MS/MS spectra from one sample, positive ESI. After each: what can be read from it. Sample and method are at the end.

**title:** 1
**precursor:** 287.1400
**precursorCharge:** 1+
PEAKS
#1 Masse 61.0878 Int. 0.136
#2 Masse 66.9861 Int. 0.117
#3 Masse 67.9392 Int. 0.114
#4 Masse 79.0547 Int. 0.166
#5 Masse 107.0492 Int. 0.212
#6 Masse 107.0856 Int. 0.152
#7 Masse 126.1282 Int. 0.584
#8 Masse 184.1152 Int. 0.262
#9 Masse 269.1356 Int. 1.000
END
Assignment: Low-mass fragments fit 107.0856 C8H11+, 107.0492 C7H7O+, 79.0547 C6H7+. RT = 195 s

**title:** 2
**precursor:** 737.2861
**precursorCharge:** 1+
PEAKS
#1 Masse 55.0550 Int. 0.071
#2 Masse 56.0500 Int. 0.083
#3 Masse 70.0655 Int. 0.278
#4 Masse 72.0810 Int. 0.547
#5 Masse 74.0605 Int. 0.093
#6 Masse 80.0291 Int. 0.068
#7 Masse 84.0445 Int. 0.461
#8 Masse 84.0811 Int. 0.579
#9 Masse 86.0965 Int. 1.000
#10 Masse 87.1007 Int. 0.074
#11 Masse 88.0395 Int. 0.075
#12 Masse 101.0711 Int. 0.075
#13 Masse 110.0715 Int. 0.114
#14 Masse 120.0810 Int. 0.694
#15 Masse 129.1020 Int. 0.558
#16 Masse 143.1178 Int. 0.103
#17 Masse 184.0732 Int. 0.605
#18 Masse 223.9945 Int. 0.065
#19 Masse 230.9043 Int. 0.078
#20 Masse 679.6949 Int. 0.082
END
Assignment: Low-mass fragments fit 120.0810 C8H10N+, 86.0965 C5H12N+, 84.0811 C5H10N+, 84.0445 C4H6NO+, 72.0810 C4H10N+. Formula candidates: C26H50N4O18P+ (88% of fragment height). RT = 279 s

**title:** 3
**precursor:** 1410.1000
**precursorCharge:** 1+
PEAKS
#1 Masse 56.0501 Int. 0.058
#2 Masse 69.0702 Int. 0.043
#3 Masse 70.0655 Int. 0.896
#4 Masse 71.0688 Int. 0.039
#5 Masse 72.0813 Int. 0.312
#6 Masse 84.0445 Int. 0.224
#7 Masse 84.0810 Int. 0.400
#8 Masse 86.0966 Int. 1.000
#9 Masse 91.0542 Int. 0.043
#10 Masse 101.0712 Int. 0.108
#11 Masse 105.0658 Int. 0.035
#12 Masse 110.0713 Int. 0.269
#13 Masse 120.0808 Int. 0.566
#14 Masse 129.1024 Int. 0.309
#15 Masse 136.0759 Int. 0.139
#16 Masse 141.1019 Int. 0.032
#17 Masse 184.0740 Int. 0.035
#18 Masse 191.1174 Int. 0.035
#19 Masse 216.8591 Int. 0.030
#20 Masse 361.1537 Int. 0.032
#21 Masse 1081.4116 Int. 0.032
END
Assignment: Low-mass fragments fit 120.0808 C8H10N+, 86.0966 C5H12N+, 84.0810 C5H10N+, 72.0813 C4H10N+, 70.0655 C4H8N+. RT = 277 s

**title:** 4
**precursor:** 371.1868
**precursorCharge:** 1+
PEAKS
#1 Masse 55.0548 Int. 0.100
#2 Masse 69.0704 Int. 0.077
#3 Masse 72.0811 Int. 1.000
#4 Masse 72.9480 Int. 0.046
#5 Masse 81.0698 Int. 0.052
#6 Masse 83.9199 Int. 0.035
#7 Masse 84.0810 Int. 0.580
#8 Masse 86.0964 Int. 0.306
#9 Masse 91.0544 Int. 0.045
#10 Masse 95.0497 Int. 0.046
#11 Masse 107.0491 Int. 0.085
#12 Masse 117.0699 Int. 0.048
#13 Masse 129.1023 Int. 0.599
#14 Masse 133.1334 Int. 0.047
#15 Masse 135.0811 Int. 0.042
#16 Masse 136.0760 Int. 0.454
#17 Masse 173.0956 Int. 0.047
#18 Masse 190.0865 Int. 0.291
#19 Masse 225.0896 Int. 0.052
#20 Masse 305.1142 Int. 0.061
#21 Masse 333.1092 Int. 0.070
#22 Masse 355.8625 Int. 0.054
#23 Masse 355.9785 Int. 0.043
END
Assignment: Low-mass fragments fit 136.0760 C8H10NO+, 129.1023 C6H13N2O+, 86.0964 C5H12N+, 84.0810 C5H10N+, 72.0811 C4H10N+. Formula candidates: C23H23N4O+ (80% of fragment height). RT = 182 s

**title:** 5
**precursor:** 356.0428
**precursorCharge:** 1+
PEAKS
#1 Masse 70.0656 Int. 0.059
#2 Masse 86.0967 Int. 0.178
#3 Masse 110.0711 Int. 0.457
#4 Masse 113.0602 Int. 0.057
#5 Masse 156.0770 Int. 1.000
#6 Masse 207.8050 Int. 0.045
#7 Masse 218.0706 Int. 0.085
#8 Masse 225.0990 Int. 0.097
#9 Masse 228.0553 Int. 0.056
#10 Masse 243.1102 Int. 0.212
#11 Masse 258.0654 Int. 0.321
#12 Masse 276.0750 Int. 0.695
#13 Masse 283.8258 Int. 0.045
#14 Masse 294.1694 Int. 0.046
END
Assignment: Losses from the precursor: H3PO4 to 258.0654. Low-mass fragments fit 113.0602 C6H9O2+, 110.0711 C5H8N3+, 86.0967 C5H12N+, 70.0656 C4H8N+. RT = 33 s

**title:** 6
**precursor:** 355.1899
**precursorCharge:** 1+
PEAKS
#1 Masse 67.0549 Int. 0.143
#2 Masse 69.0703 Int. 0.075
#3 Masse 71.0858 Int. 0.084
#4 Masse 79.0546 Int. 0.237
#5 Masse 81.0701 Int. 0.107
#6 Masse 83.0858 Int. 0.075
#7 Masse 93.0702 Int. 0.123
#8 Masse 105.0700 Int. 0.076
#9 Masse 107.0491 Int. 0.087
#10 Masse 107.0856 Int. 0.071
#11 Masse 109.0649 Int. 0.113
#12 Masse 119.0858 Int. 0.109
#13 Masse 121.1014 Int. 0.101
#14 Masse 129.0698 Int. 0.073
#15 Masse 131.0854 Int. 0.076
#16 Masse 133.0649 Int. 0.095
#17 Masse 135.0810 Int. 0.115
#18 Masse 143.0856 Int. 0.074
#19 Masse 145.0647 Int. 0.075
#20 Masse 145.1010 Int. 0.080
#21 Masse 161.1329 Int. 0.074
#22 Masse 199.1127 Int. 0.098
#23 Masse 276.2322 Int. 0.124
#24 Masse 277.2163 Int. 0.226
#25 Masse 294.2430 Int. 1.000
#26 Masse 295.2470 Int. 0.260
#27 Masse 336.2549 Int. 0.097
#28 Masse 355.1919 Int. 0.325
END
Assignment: Best ion formula, uncertain: C22H27O4+. RT = 280 s

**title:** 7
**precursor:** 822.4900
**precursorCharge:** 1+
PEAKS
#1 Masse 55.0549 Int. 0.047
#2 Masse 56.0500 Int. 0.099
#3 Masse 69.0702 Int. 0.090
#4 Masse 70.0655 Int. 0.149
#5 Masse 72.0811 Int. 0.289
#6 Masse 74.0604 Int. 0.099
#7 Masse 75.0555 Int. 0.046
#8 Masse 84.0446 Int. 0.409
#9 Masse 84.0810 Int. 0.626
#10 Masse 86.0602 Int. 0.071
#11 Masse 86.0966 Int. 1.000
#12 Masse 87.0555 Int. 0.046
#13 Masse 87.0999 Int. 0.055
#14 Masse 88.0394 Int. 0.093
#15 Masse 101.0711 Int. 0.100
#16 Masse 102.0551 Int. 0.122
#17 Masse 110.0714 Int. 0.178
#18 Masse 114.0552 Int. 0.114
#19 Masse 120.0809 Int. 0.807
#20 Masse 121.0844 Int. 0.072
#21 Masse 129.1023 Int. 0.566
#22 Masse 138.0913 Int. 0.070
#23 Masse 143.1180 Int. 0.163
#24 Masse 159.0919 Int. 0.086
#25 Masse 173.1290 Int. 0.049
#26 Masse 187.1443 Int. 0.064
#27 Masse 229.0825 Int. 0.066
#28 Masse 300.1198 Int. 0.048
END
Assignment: Low-mass fragments fit 129.1023 C6H13N2O+, 120.0809 C8H10N+, 86.0966 C5H12N+, 84.0810 C5H10N+, 84.0446 C4H6NO+. RT = 253 s

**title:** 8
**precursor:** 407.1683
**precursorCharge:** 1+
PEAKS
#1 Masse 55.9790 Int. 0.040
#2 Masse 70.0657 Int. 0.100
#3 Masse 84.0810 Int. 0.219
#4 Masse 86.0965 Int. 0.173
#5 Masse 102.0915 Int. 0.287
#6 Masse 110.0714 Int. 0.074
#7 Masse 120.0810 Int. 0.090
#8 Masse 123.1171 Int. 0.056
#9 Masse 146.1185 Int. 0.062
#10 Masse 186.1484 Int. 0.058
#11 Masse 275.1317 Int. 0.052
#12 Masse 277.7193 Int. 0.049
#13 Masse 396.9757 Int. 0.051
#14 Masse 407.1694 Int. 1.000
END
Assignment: Low-mass fragments fit 120.0810 C8H10N+, 102.0915 C5H12NO+, 86.0965 C5H12N+, 84.0810 C5H10N+, 70.0657 C4H8N+. RT = 150 s

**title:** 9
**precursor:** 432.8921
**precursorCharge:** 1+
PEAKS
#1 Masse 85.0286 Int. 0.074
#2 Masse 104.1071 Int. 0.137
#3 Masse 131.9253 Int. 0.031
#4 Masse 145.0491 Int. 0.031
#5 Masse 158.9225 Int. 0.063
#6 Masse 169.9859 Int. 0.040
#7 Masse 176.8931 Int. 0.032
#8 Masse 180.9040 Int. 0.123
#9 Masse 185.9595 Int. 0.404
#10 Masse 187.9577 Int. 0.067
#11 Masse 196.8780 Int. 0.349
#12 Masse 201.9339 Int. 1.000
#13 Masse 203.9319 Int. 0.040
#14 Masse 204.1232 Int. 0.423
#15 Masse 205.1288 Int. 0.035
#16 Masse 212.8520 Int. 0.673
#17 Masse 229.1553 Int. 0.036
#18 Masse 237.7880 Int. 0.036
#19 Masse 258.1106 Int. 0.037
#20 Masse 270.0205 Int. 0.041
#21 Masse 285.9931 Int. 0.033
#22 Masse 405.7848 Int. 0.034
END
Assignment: Low-mass fragments fit 104.1071 C5H14NO+, 85.0286 C4H5O2+. RT = 15 s

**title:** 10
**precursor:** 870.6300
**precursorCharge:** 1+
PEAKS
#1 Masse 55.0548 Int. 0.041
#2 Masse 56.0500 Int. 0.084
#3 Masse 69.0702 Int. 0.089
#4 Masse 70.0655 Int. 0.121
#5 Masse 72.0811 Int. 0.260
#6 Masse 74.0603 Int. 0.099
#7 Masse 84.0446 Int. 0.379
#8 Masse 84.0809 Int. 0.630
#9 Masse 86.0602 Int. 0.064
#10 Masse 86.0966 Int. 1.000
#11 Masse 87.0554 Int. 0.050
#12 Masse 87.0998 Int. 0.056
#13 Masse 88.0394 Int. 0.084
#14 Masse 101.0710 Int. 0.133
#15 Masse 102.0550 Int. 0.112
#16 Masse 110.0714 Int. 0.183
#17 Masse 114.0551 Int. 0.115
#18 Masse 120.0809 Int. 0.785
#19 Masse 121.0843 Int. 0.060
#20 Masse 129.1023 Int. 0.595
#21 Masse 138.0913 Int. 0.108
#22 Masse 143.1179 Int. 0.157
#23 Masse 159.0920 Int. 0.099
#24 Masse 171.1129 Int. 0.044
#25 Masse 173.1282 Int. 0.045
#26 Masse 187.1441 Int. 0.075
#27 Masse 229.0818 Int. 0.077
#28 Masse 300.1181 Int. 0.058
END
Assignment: Low-mass fragments fit 129.1023 C6H13N2O+, 120.0809 C8H10N+, 86.0966 C5H12N+, 84.0809 C5H10N+, 84.0446 C4H6NO+. RT = 254 s

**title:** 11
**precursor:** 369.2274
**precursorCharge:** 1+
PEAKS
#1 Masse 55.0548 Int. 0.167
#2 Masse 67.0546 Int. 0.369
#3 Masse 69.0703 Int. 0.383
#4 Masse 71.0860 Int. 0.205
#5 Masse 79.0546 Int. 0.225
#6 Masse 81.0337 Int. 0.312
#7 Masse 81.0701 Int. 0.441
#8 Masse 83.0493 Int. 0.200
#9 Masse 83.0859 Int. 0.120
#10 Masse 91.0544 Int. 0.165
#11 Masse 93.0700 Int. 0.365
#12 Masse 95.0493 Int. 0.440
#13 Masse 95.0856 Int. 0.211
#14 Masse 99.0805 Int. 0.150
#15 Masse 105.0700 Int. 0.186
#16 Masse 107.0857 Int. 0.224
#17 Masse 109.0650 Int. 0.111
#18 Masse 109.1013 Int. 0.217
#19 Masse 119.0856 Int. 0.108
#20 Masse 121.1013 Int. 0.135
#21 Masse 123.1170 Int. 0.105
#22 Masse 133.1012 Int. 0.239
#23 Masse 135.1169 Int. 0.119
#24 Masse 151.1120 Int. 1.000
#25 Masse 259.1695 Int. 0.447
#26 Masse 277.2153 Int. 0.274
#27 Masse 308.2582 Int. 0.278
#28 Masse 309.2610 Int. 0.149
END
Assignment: Likely formula C20H32O6 ([M+H]+, ion C20H33O6+). (p = 0.77). RT = 320 s

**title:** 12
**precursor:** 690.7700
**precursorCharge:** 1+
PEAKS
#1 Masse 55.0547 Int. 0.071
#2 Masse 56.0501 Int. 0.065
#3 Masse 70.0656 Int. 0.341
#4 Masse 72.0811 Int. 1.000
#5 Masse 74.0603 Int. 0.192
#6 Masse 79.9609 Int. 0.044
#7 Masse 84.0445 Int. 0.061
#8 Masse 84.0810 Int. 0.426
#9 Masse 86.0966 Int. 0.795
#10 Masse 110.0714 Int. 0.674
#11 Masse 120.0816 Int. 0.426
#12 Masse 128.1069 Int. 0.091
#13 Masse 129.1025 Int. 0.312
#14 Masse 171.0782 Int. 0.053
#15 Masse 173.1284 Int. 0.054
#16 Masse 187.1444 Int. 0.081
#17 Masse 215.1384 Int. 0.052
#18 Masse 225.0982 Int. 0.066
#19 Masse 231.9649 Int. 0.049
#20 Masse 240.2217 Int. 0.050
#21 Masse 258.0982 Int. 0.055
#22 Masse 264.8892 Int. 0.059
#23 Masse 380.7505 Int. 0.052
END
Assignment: Low-mass fragments fit 120.0816 C8H10N+, 110.0714 C5H8N3+, 86.0966 C5H12N+, 84.0810 C5H10N+, 72.0811 C4H10N+. RT = 248 s

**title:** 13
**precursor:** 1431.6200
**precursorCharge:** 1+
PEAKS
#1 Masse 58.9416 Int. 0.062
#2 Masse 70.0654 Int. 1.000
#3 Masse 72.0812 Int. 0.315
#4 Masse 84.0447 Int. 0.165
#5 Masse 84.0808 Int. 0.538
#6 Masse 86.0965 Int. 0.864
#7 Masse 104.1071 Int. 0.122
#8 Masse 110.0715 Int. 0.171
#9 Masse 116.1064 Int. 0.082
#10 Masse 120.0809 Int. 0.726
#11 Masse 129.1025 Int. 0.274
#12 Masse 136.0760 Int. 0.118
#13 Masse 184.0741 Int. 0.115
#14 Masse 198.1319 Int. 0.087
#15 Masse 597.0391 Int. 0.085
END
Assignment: Low-mass fragments fit 120.0809 C8H10N+, 86.0965 C5H12N+, 84.0808 C5H10N+, 72.0812 C4H10N+, 70.0654 C4H8N+. RT = 299 s

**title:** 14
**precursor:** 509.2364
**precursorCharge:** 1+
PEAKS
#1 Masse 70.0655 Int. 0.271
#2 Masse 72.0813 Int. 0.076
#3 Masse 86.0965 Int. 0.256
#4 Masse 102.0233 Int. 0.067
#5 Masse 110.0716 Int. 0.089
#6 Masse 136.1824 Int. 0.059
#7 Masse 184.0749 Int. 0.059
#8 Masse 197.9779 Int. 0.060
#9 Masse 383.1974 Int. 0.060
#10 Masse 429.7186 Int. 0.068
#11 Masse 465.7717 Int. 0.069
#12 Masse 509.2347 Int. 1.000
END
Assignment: Low-mass fragments fit 86.0965 C5H12N+, 72.0813 C4H10N+, 70.0655 C4H8N+. RT = 209 s

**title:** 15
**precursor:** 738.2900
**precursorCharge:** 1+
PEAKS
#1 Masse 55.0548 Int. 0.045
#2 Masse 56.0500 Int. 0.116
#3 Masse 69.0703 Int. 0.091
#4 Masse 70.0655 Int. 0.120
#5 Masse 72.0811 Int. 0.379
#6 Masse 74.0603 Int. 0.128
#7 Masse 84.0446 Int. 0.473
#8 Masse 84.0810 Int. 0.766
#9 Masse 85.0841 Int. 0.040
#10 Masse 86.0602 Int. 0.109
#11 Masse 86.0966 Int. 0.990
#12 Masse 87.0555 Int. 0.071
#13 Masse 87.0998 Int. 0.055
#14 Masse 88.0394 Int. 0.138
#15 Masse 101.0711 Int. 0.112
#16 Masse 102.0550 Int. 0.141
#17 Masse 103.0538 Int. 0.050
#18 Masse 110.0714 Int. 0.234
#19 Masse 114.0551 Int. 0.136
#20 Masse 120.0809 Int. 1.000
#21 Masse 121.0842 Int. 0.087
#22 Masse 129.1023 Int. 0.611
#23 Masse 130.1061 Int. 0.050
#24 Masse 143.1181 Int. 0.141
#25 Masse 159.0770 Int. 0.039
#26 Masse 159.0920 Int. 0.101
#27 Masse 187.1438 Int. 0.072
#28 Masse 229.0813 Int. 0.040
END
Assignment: Low-mass fragments fit 129.1023 C6H13N2O+, 120.0809 C8H10N+, 86.0966 C5H12N+, 84.0810 C5H10N+, 84.0446 C4H6NO+. RT = 245 s

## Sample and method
Organism: Mus musculus
Acquired on: Q Exactive
Preparation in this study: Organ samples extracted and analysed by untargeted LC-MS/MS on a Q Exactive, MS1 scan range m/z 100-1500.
Sex: female
Material: heart
Title: ABX 3D Mouse Plates 22-28
Tags: 3DMouse
